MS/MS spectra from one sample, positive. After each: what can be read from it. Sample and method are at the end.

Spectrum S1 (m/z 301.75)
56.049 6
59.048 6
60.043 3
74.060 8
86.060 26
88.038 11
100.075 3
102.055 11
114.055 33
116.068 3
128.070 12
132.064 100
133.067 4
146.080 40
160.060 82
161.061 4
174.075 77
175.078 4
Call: Low-mass fragments fit 86.060 C4H8NO+, 74.060 C3H8NO+, 56.049 C3H6N+. Eluted at 328 s.

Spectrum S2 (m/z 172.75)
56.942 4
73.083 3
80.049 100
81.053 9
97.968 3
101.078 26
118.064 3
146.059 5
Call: Reads as inorganic or metal-containing ion. A better scan would help confirm this. Eluted at 328 s.

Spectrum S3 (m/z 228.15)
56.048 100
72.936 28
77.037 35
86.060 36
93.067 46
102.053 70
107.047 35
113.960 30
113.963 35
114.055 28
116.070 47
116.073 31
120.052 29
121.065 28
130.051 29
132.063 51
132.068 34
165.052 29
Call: Not annotated. Eluted at 328 s.

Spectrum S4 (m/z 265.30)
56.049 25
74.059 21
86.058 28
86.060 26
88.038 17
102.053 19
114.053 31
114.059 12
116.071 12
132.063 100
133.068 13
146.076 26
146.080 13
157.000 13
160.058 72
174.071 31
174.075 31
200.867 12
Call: Low-mass fragments fit 56.049 C3H6N+. Eluted at 328 s.

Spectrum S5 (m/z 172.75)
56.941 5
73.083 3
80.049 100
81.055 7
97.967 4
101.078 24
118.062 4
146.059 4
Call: Reads as inorganic or metal-containing ion. A better scan would help confirm this. Eluted at 329 s.

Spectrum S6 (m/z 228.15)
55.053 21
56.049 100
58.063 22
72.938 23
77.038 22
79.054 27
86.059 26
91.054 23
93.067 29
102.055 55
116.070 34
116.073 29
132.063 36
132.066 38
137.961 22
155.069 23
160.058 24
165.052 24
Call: Low-mass fragments fit 77.038 C6H5+, 56.049 C3H6N+. Eluted at 329 s.

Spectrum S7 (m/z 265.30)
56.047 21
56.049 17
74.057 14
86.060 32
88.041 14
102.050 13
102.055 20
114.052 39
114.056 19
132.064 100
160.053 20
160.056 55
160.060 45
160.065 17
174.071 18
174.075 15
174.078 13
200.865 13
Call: Low-mass fragments fit 56.049 C3H6N+. Eluted at 329 s.

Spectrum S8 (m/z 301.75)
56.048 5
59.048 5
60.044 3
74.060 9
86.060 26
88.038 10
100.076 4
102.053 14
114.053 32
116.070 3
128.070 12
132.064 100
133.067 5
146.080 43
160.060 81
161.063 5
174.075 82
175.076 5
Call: Low-mass fragments fit 86.060 C4H8NO+, 74.060 C3H8NO+. Eluted at 329 s.

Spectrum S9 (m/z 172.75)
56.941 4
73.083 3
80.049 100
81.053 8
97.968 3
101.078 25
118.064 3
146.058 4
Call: Reads as inorganic or metal-containing ion. A better scan would help confirm this. Eluted at 329 s.

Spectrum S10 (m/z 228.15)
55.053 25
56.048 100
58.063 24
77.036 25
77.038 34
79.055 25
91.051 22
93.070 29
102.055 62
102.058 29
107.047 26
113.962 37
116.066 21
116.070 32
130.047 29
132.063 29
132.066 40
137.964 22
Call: Low-mass fragments fit 93.070 C7H9+, 77.038 C6H5+. Eluted at 329 s.

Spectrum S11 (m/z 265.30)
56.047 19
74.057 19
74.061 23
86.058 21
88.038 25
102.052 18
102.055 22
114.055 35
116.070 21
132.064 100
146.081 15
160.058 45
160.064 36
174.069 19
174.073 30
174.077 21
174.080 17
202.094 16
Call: Not annotated. Eluted at 329 s.

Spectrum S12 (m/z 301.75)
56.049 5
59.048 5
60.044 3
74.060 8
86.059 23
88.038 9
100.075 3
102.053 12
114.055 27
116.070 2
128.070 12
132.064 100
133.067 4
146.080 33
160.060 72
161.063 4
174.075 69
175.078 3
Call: Low-mass fragments fit 74.060 C3H8NO+. Eluted at 330 s.

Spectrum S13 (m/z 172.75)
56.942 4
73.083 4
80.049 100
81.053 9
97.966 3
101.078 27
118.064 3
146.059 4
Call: Reads as inorganic or metal-containing ion. A better scan would help confirm this. Eluted at 330 s.

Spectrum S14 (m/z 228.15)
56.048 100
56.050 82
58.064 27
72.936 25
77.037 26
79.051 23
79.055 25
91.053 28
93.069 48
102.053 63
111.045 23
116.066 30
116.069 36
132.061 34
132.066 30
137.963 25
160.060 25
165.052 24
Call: Not annotated. Eluted at 330 s.

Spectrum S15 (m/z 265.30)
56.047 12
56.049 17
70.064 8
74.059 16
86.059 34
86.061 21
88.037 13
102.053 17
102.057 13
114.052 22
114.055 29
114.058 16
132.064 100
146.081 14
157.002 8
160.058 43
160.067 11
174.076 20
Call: Low-mass fragments fit 56.049 C3H6N+. Eluted at 330 s.

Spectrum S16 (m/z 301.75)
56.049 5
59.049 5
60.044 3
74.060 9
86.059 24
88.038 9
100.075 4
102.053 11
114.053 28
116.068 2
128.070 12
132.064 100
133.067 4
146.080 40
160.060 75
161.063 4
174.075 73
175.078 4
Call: Low-mass fragments fit 74.060 C3H8NO+, 59.049 C3H7O+, 56.049 C3H6N+. Eluted at 330 s.

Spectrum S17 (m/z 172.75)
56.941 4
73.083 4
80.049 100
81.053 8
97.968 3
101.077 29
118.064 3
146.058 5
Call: Reads as inorganic or metal-containing ion. A better scan would help confirm this. Eluted at 331 s.

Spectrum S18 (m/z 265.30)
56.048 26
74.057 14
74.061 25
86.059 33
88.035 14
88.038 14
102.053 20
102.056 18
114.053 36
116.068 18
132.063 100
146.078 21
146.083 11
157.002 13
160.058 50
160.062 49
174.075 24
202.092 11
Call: Not annotated. Eluted at 331 s.

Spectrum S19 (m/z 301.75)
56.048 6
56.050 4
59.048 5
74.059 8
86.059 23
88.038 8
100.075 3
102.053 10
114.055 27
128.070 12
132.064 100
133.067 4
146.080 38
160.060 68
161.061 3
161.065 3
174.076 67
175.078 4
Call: No confident match or formula. Eluted at 331 s.

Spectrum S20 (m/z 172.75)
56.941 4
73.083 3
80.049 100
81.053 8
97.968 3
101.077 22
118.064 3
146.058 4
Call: Reads as inorganic or metal-containing ion. A better scan would help confirm this. Eluted at 331 s.

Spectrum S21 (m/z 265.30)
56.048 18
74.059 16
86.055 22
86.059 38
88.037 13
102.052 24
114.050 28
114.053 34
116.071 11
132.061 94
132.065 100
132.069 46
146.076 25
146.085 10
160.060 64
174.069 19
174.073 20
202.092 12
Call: Unknown. Eluted at 332 s.

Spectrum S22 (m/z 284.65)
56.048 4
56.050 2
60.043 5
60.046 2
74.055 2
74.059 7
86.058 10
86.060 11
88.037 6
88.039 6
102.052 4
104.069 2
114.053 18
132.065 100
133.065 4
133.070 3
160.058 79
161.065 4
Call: No annotation. Eluted at 332 s.

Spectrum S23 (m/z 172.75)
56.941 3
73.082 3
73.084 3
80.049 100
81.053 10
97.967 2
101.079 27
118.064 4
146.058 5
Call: Reads as inorganic or metal-containing ion. A better scan would help confirm this. Eluted at 332 s.

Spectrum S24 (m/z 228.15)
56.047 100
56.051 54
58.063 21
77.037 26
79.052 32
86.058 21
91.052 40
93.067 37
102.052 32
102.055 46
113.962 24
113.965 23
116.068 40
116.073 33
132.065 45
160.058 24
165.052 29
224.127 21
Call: Unassigned. Eluted at 332 s.

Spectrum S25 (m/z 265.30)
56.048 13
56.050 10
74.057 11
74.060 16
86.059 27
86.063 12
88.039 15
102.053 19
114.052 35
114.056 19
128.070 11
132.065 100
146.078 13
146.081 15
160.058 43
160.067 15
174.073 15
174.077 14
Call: Unassigned. Eluted at 332 s.

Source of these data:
Source given for the study: Water
Method: in-house method, reversed-phase LC-HRMS
Material: drinking water passive sampler extract
